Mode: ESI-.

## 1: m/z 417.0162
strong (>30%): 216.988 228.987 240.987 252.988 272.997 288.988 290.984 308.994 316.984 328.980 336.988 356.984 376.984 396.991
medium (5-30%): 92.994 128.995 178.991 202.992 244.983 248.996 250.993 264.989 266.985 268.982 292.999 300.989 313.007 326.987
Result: Ranked ion formulas (unconfirmed): C13H13N4O8S2- 0.08. The spectrum may be mixed. Retention 6.5 min. Collision energy 40.

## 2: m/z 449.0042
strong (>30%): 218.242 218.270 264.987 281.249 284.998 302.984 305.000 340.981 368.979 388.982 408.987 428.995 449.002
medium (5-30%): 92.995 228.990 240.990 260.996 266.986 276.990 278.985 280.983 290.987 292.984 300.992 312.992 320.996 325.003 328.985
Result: Mass differences fit HF to 428.995, C2H4O2 to 388.982. The spectrum may be mixed. Retention 6.5 min. Collision energy 40.

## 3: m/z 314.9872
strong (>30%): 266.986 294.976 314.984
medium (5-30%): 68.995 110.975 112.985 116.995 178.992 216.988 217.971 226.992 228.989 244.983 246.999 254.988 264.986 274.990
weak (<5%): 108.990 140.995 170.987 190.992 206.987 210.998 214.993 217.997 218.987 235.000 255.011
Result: Tentative composition C9H3F7NaO3-. Another ion of the same compound would help confirm this. (p = 0.69) The spectrum may be mixed. Retention 6.5 min. Collision energy 40.
Assigned peaks: m/z 314.984 C9H3F7NaO3- (precursor); m/z 246.999 C8H2F7O- (loss of CHNaO2); m/z 226.992 C8HF6O- (loss of CH2FNaO2); m/z 112.985 C2F3O2-

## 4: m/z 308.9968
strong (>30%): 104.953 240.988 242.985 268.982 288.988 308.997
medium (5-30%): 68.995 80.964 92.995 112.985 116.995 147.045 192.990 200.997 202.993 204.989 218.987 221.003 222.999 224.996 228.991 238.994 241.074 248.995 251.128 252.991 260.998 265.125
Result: Tentative composition C12H3F6O3-. Some main peaks are unassigned, so the spectrum may be mixed. The spectrum may be mixed. Retention 6.5 min. Collision energy 40.

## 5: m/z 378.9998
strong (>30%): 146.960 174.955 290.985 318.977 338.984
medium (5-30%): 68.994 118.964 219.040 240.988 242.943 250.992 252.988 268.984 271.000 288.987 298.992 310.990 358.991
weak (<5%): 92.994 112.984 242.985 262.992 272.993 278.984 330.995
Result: Likely inorganic or metal-containing ion. A better scan would help confirm this. (p = 0.78) The spectrum may be mixed. Retention 6.5 min. Collision energy 40.

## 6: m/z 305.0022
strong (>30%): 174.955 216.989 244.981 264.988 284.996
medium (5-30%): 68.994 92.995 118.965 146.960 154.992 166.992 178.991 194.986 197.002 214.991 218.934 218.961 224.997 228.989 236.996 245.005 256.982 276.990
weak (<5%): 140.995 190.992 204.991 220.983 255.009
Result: Mass differences fit HF to 284.996, C2H4O2 to 244.981. The spectrum may be mixed. Retention 6.5 min. Collision energy 40.

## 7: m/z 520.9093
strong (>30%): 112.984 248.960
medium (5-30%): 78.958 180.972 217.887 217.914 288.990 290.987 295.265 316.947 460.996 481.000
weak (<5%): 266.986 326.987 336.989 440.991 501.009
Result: Likely inorganic or metal-containing ion. A better scan would help confirm this. (p = 0.78) The spectrum may be mixed. Retention 6.6 min. Collision energy 40.

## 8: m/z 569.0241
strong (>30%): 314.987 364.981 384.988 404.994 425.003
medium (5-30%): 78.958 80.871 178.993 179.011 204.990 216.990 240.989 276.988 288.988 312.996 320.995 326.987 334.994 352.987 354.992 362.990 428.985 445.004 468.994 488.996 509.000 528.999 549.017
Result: Mass differences fit HF to 549.017, C2H4O2 to 509.000. Retention 6.6 min. Collision energy 40.

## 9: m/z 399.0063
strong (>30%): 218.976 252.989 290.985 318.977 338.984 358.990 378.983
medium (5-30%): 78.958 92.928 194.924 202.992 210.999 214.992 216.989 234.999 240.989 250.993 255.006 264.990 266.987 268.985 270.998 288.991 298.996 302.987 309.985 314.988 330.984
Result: Ranked ion formulas (unconfirmed): C11H16N2O8PS2- 0.10. Mass differences fit C2H4O2 to 338.984. The spectrum may be mixed. Retention 6.6 min. Collision energy 40.

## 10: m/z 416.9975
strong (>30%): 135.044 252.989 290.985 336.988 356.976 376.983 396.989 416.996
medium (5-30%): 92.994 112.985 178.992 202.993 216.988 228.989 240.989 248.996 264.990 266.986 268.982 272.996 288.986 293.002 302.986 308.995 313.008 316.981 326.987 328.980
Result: Mass differences fit HF to 396.989, C2H4O2 to 356.976. The spectrum may be mixed. Retention 6.6 min. Collision energy 40.

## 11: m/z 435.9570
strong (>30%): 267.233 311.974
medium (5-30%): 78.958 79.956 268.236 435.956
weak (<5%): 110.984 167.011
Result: Likely inorganic or metal-containing ion. A better scan would help confirm this. (p = 0.76) The spectrum may be mixed. Retention 6.6 min. Collision energy 40.

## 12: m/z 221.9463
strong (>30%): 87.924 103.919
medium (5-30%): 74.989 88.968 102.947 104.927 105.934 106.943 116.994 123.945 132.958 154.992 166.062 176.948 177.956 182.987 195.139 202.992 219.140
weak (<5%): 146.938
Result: Likely inorganic or metal-containing ion. (p = 0.80). Retention 6.6 min. Collision energy 40.

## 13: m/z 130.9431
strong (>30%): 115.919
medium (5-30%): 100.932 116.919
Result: Likely inorganic or metal-containing ion. (p = 0.80). Retention 6.6 min. Collision energy 40.

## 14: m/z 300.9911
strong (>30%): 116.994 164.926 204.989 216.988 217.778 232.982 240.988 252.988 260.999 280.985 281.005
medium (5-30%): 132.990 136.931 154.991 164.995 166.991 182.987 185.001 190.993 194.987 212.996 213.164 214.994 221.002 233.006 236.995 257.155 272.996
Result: Ranked ion formulas (unconfirmed): C10H6FN2O6S- 0.43. Mass differences fit HF to 280.985, CH4S to 252.988. The spectrum may be mixed. Retention 6.6 min. Collision energy 40.

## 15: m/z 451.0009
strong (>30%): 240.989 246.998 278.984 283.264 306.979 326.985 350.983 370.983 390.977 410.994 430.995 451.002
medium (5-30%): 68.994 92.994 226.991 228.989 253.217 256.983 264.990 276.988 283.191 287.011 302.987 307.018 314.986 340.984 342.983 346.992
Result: Mass differences fit HF to 430.995, C2H4O2 to 390.977. The spectrum may be mixed. Retention 6.6 min. Collision energy 40.

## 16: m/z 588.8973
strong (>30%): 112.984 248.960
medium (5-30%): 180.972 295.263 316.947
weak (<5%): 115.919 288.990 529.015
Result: Likely inorganic or metal-containing ion. (p = 0.80). Retention 6.6 min. Collision energy 40.

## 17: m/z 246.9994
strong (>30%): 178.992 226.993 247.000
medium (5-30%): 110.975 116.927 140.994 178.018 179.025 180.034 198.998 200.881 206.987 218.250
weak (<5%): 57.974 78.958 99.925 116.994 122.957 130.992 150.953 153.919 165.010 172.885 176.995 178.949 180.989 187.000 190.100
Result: C8H2F7O-; most likely C8H3F7O as [M-H]-. No structure assigned. Retention 6.6 min. Collision energy 40.

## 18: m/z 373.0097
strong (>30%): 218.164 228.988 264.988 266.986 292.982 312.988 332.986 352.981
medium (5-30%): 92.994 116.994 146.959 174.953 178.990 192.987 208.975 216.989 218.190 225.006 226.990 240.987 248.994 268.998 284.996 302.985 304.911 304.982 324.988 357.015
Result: Ranked ion formulas (unconfirmed): C11H11N4O7P2- 0.16. Mass differences fit C2H4O2 to 312.988. The spectrum may be mixed. Retention 6.6 min. Collision energy 40.

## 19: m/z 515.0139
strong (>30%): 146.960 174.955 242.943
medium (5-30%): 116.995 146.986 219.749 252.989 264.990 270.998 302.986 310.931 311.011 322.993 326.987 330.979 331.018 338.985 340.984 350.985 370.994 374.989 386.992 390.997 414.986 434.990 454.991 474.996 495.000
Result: Likely inorganic or metal-containing ion. A better scan would help confirm this. (p = 0.78) The spectrum may be mixed. Retention 6.6 min. Collision energy 40.

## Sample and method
Source: Edwardsiella tarda
MS platform: Agilent 6470A
Strain: ATCC 15947
Treatment: control (no arginine)
Material: Bacterial cells
Time: 5 h
Medium: M9 minimal medium
Sample: sample source: Wild-type
Study: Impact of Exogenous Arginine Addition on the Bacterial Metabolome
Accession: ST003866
